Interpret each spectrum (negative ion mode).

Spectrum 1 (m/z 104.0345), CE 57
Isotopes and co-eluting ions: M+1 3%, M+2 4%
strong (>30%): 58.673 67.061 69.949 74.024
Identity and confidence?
C3H6NO3-; most likely C3H7NO3 as [M-H]-. No structure assigned. Some main peaks are unassigned, so the spectrum may be mixed. tR 3.3 min.

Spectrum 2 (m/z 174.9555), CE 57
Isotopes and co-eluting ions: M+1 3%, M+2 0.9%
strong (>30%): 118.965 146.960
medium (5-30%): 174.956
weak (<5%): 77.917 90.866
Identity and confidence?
Likely inorganic or metal-containing ion. This scan alone may not settle the call. tR 3.3 min.

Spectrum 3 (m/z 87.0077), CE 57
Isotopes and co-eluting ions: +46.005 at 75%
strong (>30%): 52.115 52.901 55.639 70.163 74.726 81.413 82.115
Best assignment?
Best ion formula, uncertain: C3H3O3-. Another ion of the same compound would help confirm this. Some main peaks are unassigned, so the spectrum may be mixed. tR 3.3 min.

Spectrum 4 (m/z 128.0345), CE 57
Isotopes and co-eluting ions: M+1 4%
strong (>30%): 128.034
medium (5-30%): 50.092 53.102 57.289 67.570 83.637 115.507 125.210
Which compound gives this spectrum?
The ion is C5H6NO3-. This scan alone may not settle the call. tR 3.3 min.

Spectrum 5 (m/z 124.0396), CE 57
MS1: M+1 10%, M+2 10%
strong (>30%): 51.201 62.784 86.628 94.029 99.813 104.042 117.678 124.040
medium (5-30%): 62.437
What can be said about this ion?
The ion is C6H6NO2-. This scan alone may not settle the call. Some main peaks are unassigned, so the spectrum may be mixed. tR 3.4 min.

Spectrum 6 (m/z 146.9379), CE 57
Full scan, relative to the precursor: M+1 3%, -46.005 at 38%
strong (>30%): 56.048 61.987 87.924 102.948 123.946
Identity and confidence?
Likely inorganic or metal-containing ion. tR 3.3 min.

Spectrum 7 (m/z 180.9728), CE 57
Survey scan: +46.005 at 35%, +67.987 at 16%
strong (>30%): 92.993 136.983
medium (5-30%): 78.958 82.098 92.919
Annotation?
Likely inorganic or metal-containing ion. tR 3.3 min.

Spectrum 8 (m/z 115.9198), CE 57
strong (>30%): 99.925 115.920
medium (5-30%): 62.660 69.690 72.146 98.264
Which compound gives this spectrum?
Likely inorganic or metal-containing ion. This scan alone may not settle the call. The spectrum may be mixed. tR 3.4 min.

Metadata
Mass spectrometer: Thermo Q Exactive HF hybrid Orbitrap
Preparation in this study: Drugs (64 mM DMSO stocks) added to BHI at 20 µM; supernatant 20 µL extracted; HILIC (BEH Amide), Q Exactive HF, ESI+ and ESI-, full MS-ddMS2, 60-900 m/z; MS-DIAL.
Run details: material: bacterial growth medium; treatment: Flecainidehydrochloride; run type: medium control; dose: 20 µM; medium: Brain Heart Infusion
Project: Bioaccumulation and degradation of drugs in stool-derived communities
